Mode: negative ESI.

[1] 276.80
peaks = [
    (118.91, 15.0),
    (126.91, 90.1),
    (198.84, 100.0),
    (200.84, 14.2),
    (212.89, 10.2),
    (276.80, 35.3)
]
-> Likely inorganic or metal-containing ion. This scan alone may not settle the call. Estimated probability 0.78. Eluted at 0.7 min.

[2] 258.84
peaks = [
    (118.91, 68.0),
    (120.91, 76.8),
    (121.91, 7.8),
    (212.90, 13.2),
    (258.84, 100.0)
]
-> Likely inorganic or metal-containing ion. This scan alone may not settle the call. Estimated probability 0.78. Eluted at 0.7 min.

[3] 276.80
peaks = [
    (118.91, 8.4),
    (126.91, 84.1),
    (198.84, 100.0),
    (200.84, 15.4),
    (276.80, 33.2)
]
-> Likely inorganic or metal-containing ion. This scan alone may not settle the call. Estimated probability 0.78. Eluted at 0.7 min.

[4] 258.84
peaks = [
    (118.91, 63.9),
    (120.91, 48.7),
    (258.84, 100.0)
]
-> Likely inorganic or metal-containing ion. This scan alone may not settle the call. Estimated probability 0.78. Eluted at 0.7 min.

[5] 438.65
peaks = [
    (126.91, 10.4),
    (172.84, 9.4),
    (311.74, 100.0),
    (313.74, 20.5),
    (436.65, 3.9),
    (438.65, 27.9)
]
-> Likely inorganic or metal-containing ion. This scan alone may not settle the call. Estimated probability 0.77. Eluted at 0.7 min.

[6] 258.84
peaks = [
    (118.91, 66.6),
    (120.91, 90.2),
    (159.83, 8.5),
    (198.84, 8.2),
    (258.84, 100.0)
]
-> Likely inorganic or metal-containing ion. This scan alone may not settle the call. Estimated probability 0.78. Eluted at 0.8 min.

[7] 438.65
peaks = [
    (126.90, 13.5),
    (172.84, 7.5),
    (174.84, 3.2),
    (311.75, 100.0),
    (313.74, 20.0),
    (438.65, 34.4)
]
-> Likely inorganic or metal-containing ion. This scan alone may not settle the call. Estimated probability 0.78. Eluted at 0.8 min.

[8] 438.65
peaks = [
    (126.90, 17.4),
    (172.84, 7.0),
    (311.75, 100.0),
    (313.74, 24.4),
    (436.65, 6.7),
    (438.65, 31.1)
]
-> Likely inorganic or metal-containing ion. This scan alone may not settle the call. Estimated probability 0.78. Eluted at 0.8 min.

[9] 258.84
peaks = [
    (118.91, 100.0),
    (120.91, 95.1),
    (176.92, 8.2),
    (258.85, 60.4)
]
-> Likely inorganic or metal-containing ion. This scan alone may not settle the call. Estimated probability 0.78. Eluted at 0.8 min.

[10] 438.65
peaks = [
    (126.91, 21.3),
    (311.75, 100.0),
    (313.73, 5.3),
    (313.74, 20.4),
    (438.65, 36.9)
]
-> Likely inorganic or metal-containing ion. This scan alone may not settle the call. Estimated probability 0.78. Eluted at 0.8 min.

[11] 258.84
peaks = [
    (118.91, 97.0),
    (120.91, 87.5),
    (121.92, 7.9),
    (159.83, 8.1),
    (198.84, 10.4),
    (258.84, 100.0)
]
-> Likely inorganic or metal-containing ion. This scan alone may not settle the call. Estimated probability 0.78. Eluted at 0.8 min.

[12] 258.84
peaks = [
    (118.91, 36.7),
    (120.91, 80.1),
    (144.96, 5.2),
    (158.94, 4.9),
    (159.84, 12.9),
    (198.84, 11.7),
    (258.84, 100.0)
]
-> Likely inorganic or metal-containing ion. This scan alone may not settle the call. Estimated probability 0.78. Eluted at 0.8 min.

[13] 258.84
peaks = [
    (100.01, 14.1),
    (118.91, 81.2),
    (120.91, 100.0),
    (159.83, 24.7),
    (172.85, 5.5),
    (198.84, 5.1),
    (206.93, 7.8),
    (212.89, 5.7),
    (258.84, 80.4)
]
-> Likely inorganic or metal-containing ion. This scan alone may not settle the call. Estimated probability 0.78. Eluted at 0.8 min.

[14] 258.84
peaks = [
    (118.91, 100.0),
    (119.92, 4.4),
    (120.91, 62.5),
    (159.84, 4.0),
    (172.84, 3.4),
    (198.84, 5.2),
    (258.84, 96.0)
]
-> Likely inorganic or metal-containing ion. This scan alone may not settle the call. Estimated probability 0.78. Eluted at 0.9 min.

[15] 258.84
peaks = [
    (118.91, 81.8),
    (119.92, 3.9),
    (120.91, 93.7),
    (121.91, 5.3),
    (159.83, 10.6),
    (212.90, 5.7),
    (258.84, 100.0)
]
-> Likely inorganic or metal-containing ion. This scan alone may not settle the call. Estimated probability 0.78. Eluted at 0.9 min.

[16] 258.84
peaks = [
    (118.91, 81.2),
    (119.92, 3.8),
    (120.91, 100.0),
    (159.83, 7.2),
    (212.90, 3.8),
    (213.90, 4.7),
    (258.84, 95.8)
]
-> Likely inorganic or metal-containing ion. This scan alone may not settle the call. Estimated probability 0.78. Eluted at 0.9 min.

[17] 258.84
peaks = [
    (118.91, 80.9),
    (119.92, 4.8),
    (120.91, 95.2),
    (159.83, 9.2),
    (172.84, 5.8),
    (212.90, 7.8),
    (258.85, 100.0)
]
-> Likely inorganic or metal-containing ion. This scan alone may not settle the call. Estimated probability 0.78. Eluted at 0.9 min.

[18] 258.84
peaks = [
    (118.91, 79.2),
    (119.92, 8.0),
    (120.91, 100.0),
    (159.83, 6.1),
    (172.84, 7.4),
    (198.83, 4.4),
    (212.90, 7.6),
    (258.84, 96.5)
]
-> Likely inorganic or metal-containing ion. This scan alone may not settle the call. Estimated probability 0.78. Eluted at 0.9 min.

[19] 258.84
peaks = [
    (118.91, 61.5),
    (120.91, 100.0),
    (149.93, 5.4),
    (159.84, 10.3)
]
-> Likely inorganic or metal-containing ion. This scan alone may not settle the call. Estimated probability 0.68. Eluted at 1.0 min.

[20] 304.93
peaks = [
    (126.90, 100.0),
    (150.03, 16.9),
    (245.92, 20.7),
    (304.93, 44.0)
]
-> Likely inorganic or metal-containing ion. This scan alone may not settle the call. Estimated probability 0.78. Eluted at 4.6 min.

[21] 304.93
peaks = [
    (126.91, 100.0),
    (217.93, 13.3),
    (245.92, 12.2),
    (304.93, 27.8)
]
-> Likely inorganic or metal-containing ion. This scan alone may not settle the call. Estimated probability 0.78. Eluted at 4.6 min.

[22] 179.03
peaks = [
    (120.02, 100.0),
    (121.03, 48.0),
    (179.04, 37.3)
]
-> Likely formula C9H8O4 ([M-H]-, ion C9H7O4-). This scan alone may not settle the call. Estimated probability 0.93. Eluted at 4.6 min.
Ranked candidates for C9H8O4 [M-H]-: 4-Hydroxyphenylpyruvate, O=C(O)C(=O)Cc1ccc(O)cc1 0.14 | methyl 4-hydroxy-3-oxocyclohepta-1,4,6-triene-1-carboxylate, COC(=O)c1cccc(O)c(=O)c1 0.09 | methyl 3-formyl-4-hydroxybenzoate, COC(=O)c1ccc(O)c(C=O)c1 0.08 | methyl 4-formyl-3-hydroxybenzoate, COC(=O)c1ccc(C=O)c(O)c1 0.05 | methyl 4-methyl-3,6-dioxocyclohexa-1,4-diene-1-carboxylate, COC(=O)C1=CC(=O)C(C)=CC1=O 0.05 | none of these 0.59

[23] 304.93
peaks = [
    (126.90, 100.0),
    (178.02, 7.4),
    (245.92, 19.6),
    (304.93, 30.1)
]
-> Likely inorganic or metal-containing ion. This scan alone may not settle the call. Estimated probability 0.78. Eluted at 4.6 min.

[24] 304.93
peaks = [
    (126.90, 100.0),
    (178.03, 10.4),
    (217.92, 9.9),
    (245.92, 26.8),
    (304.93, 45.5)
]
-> Likely inorganic or metal-containing ion. This scan alone may not settle the call. Estimated probability 0.78. Eluted at 4.6 min.

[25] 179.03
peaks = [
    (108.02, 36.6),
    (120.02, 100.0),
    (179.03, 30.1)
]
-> Likely formula C9H8O4 ([M-H]-, ion C9H7O4-). This scan alone may not settle the call. Estimated probability 0.91. Eluted at 4.6 min.
Ranked candidates for C9H8O4 [M-H]-: 4-Hydroxyphenylpyruvate, O=C(O)C(=O)Cc1ccc(O)cc1 0.20 | 3-hydroxy-5-methoxy-3H-2-benzofuran-1-one, COc1ccc2c(c1)C(O)OC2=O 0.06 | none of these 0.74

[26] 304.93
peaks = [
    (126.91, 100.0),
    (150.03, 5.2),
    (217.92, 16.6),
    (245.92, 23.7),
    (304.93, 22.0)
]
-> Likely inorganic or metal-containing ion. This scan alone may not settle the call. Estimated probability 0.78. Eluted at 4.7 min.

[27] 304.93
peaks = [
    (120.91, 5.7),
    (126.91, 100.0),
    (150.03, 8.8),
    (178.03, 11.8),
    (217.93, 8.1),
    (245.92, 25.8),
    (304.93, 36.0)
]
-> Likely inorganic or metal-containing ion. This scan alone may not settle the call. Estimated probability 0.78. Eluted at 4.7 min.

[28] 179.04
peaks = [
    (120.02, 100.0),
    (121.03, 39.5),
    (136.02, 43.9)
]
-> Best ion formula, uncertain: C9H7O4-. This scan alone may not settle the call. Estimated probability 0.84. Eluted at 4.7 min.

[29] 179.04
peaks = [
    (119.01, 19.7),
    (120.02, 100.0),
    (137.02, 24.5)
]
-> Composition C9H7O4-; not identified further. This scan alone may not settle the call. Estimated probability 0.98. Eluted at 4.7 min.

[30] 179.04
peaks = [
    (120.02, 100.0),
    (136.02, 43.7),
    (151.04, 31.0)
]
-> Likely formula C9H8O4 ([M-H]-, ion C9H7O4-). This scan alone may not settle the call. Estimated probability 0.87. Eluted at 4.7 min.
Ranked candidates for C9H8O4 [M-H]-: 4-Hydroxyphenylpyruvate, O=C(O)C(=O)Cc1ccc(O)cc1 0.14 | 3-hydroxy-6-methoxy-3H-2-benzofuran-1-one, COc1ccc2c(c1)C(=O)OC2O 0.07 | none of these 0.79

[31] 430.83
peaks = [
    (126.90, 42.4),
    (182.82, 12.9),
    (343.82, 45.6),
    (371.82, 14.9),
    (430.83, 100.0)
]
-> Likely inorganic or metal-containing ion. This scan alone may not settle the call. Estimated probability 0.78. Eluted at 4.9 min.

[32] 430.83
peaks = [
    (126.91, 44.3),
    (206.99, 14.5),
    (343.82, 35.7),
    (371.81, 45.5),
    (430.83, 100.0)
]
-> Likely inorganic or metal-containing ion. This scan alone may not settle the call. Estimated probability 0.78. Eluted at 4.9 min.

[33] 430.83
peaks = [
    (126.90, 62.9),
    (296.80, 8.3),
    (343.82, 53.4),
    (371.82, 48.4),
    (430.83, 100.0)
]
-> Likely inorganic or metal-containing ion. This scan alone may not settle the call. Estimated probability 0.78. Eluted at 4.9 min.

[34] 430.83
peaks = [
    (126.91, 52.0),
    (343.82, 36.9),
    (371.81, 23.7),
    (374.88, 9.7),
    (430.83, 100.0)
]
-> Likely inorganic or metal-containing ion. This scan alone may not settle the call. Estimated probability 0.78. Eluted at 5.0 min.

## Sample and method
Species: Asparagopsis taxiformis
Mass spectrometer: Bruker timsTOF
Preparation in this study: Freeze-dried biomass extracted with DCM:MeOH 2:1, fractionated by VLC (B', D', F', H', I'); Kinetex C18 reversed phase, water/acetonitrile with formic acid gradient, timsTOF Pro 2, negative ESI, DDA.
Time: Winter
Sampling year: 2023
Material: gametophyte thalli
Run details: fractiontype: D'; sample source: sample
Project: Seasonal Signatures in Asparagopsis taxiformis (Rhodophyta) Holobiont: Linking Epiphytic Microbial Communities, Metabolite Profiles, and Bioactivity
